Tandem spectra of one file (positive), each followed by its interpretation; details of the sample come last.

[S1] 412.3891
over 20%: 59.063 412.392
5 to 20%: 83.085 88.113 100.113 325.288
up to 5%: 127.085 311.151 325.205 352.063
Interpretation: Small ions: 100.113 C6H14N+, 88.113 C5H14N+, 83.085 C6H11+. Elutes at 161 s.

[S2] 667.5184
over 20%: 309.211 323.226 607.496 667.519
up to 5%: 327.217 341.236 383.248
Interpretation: Mass differences fit C2H4O2 to 607.496. Formula candidates: C36H77O6P2+ (100% of fragment height); C38H72N2O5P+ (100% of fragment height). Elutes at 189 s.

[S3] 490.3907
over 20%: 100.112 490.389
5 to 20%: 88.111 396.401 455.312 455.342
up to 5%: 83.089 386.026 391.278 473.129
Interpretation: Best ion formula, uncertain: C30H52NO4+. This scan alone may not settle the call. Elutes at 146 s.
Annotated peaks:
  490.389 = C30H52NO4+ precursor
  100.112 = C6H14N+

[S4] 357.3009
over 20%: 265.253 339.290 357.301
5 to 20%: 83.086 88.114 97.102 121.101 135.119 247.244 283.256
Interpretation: Likely formula C21H40O4 ([M+H]+, ion C21H41O4+). Class: Glycerolipids. Elutes at 165 s.
Annotated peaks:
  357.301 = C21H41O4+ precursor
  339.290 = C21H39O3+ loss of H2O
  265.253 = C18H33O+ loss of C3H8O3
  247.244 = C18H31+
  121.101 = C9H13+
  97.102 = C7H13+
  83.086 = C6H11+

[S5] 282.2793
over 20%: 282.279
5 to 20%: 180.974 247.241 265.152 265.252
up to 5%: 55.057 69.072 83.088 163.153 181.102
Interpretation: Likely formula C18H35NO ([M+H]+, ion C18H36NO+). Elutes at 161 s.

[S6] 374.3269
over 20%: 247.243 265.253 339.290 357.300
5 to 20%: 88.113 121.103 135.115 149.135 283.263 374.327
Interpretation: Probably MG 18:1, C21H40O4, as [M+NH4]+. Elutes at 168 s.
Annotated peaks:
  374.327 = C21H44NO4+ precursor
  357.300 = C21H41O4+ loss of NH3
  339.290 = C21H39O3+ loss of H2O + NH3
  283.263 = C18H35O2+ loss of C3H9NO2
  265.253 = C18H33O+
  247.243 = C18H31+
  121.103 = C9H13+

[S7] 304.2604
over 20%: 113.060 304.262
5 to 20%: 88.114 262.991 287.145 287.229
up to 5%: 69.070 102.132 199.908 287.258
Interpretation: The ion is C18H35NNaO+. This ion alone may not settle the call. Elutes at 161 s.

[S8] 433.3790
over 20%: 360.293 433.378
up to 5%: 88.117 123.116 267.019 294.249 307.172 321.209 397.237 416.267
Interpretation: Formula candidates: C27H49N2O2+ (33% of fragment height). Elutes at 164 s.

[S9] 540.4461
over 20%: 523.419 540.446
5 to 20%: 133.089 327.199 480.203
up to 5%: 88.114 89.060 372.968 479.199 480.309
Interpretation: Best ion formula, uncertain: C28H62NO8+. This scan alone may not settle the call. Elutes at 149 s.
Annotated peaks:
  540.446 = C28H62NO8+ precursor
  523.419 = C28H59O8+ loss of NH3

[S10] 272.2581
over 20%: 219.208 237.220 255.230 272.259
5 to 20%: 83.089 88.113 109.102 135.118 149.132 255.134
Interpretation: Best ion formula, uncertain: C16H34NO2+. This ion alone may not settle the call. Elutes at 145 s.

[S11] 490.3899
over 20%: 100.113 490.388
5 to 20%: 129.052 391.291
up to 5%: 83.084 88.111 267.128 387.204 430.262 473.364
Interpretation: Best ion formula, uncertain: C30H52NO4+. Class: Steroids and steroid derivatives. This scan alone may not settle the call. Elutes at 166 s.
Annotated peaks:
  490.388 = C30H52NO4+ precursor
  473.364 = C30H49O4+ loss of NH3
  100.113 = C6H14N+
  88.111 = C5H14N+

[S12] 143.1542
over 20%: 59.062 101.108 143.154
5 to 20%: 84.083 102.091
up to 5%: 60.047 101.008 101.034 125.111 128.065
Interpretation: Best ion formula, uncertain: C8H19N2+. This scan alone may not settle the call. Elutes at 170 s.

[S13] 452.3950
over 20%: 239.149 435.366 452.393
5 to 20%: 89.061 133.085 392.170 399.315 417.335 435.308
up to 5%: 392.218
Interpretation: [M+NH4]+ of C24H50O6; a weak lead is CCCCCCCCCCCCCCOCCOCCOCCOCCOCCO or something close to it. Class: Organooxygen compounds. Elutes at 156 s.
Ranked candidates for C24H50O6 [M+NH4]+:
  CCCCCCCCCCCCCCOCCOCCOCCOCCOCCO 60%
  not listed 40%
Annotated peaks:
  452.393 = C24H54NO6+ precursor
  435.366 = C24H51O6+ loss of NH3
  239.149 = C10H23O6+

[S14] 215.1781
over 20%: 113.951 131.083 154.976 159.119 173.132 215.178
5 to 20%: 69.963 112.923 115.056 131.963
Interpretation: Best ion formula, uncertain: C16H23+. This spectrum alone may not be enough to confirm it. Some main peaks are unassigned, so the spectrum may be mixed. Elutes at 160 s.

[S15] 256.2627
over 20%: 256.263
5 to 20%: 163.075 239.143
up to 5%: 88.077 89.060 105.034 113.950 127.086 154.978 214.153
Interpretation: Best ion formula, uncertain: C16H34NO+. Elutes at 147 s.

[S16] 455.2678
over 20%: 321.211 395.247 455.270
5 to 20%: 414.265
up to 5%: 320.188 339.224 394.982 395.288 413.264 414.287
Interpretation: Best ion formula, uncertain: C28H36N2NaO2+. This ion alone may not settle the call. Elutes at 166 s.
Annotated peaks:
  455.270 = C28H36N2NaO2+ precursor
  395.247 = C26H32N2Na+ loss of C2H4O2

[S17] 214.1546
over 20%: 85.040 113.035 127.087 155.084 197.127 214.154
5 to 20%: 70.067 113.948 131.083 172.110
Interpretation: Best ion formula, uncertain: C10H20N3O2+. This scan alone may not settle the call. Elutes at 152 s.
Annotated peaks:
  214.154 = C10H20N3O2+ precursor
  197.127 = C10H17N2O2+ loss of NH3
  127.087 = C6H11N2O+ loss of C4H9NO
  113.035 = C4H5N2O2+
  85.040 = C3H5N2O+

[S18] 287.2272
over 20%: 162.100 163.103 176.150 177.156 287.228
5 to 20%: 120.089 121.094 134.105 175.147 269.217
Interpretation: Mass differences fit H2O to 269.217. Elutes at 161 s.

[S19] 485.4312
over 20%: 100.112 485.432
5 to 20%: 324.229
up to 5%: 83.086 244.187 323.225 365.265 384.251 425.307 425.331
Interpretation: Small ions: 100.112 C6H14N+, 83.086 C6H11+. Formula candidates: C28H57N2O4+ (28% of fragment height). Elutes at 181 s.

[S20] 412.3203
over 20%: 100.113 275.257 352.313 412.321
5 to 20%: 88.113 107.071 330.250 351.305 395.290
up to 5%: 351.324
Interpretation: Small ions: 100.113 C6H14N+, 88.113 C5H14N+. Elutes at 186 s.

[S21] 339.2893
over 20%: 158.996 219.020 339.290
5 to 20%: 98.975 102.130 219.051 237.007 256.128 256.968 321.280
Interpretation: Mass differences fit H2O to 321.280. Elutes at 163 s.

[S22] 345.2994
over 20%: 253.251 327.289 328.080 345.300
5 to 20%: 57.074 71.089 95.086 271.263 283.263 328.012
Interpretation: A weak lead: MG 17:0, C20H40O4, [M+H]+. Elutes at 184 s.
Annotated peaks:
  345.300 = C20H41O4+ precursor
  327.289 = C20H39O3+ loss of H2O
  283.263 = C18H35O2+ loss of C2H6O2
  271.263 = C17H35O2+ loss of C3H6O2
  253.251 = C17H33O+ loss of C3H8O3
  95.086 = C7H11+

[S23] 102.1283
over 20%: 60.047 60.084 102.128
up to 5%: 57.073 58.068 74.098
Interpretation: Best ion formula, uncertain: C6H16N+. Elutes at 165 s.

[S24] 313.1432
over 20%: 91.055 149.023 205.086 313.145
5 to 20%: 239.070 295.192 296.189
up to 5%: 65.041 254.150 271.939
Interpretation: [M+H]+ of C19H20O4; probably Benzyl butyl phthalate, CCCCOC(=O)c1ccccc1C(=O)OCc1ccccc1 or a near isomer. Class: Benzene and substituted derivatives. Elutes at 152 s.
Ranked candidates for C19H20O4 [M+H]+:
  Benzyl butyl phthalate, CCCCOC(=O)c1ccccc1C(=O)OCc1ccccc1 45%
  not listed 55%
Annotated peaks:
  313.145 = C19H21O4+ precursor
  239.070 = C15H11O3+ loss of C4H10O
  205.086 = C12H13O3+
  149.023 = C8H5O3+
  91.055 = C7H7+

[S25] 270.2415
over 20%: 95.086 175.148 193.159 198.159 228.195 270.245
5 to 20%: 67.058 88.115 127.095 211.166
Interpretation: Likely formula C16H31NO2 ([M+H]+, ion C16H32NO2+). This scan alone may not settle the call. Elutes at 183 s.
Annotated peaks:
  270.245 = C16H32NO2+ precursor
  228.195 = C13H26NO2+ loss of C3H6
  193.159 = C13H21O+ loss of C3H11NO
  175.148 = C13H19+ loss of C3H13NO2
  95.086 = C7H11+

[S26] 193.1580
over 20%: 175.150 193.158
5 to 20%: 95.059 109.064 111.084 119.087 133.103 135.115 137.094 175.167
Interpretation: The ion is C13H21O+. This scan alone may not settle the call. Elutes at 160 s.
Annotated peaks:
  193.158 = C13H21O+ precursor
  175.150 = C13H19+ loss of H2O
  133.103 = C10H13+ loss of C3H8O
  119.087 = C9H11+ loss of C4H10O
  109.064 = C7H9O+ loss of C6H12

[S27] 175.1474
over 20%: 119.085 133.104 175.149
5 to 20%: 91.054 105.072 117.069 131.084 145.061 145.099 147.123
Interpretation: The ion is C13H19+. This scan alone may not settle the call. Elutes at 160 s.

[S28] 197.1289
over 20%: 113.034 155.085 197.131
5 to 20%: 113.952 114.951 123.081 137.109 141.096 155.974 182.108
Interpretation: Mass differences fit C2H4O2 to 137.109. Small ions: 137.109 C8H13N2+, 113.034 C4H5N2O2+. Elutes at 162 s.

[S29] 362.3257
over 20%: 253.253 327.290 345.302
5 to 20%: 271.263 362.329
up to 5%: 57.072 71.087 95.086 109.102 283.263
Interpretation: Probably MG 17:0, C20H40O4, as [M+NH4]+. Elutes at 185 s.
Annotated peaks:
  362.329 = C20H44NO4+ precursor
  345.302 = C20H41O4+ loss of NH3
  327.290 = C20H39O3+ loss of H2O + NH3
  271.263 = C17H35O2+ loss of C3H9NO2
  253.253 = C17H33O+

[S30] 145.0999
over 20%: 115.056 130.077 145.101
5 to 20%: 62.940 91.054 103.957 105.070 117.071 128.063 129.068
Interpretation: The ion is C11H13+. Elutes at 159 s.

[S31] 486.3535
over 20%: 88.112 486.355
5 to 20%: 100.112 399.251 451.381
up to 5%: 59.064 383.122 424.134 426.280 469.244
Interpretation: Best ion formula, uncertain: C28H49NNaO4+. This ion alone may not settle the call. Elutes at 169 s.
Annotated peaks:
  486.355 = C28H49NNaO4+ precursor
  399.251 = C23H36NaO4+ loss of C5H13N
  100.112 = C6H14N+
  88.112 = C5H14N+

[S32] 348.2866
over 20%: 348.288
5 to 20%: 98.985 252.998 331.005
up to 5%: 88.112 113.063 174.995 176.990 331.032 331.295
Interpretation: The ion is C20H39NNaO2+. This ion alone may not settle the call. Elutes at 181 s.

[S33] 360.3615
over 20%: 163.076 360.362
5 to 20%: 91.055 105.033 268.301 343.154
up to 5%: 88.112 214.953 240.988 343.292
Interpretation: The ion is C25H46N+. Elutes at 155 s.

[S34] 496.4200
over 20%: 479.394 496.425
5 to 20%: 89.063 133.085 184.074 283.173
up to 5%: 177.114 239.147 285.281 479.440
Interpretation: Likely formula C26H54O7 ([M+NH4]+, ion C26H58NO7+). This scan alone may not settle the call. Elutes at 154 s.
Ranked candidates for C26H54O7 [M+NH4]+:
  3,6,9,12,15,18-Hexaoxadotriacontan-1-ol, CCCCCCCCCCCCCCOCCOCCOCCOCCOCCOCCO 39%
  CCCCCCCCCCCCC(C)OCCOCCOCCOCCOCCOCCO (in silico) 4%
  not listed 57%
Annotated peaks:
  496.425 = C26H58NO7+ precursor
  479.394 = C26H55O7+ loss of NH3

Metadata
Source: Mus musculus
Enos background: +/+
Health: diabetic
Genotype: db/db
Material: retina
Dataset: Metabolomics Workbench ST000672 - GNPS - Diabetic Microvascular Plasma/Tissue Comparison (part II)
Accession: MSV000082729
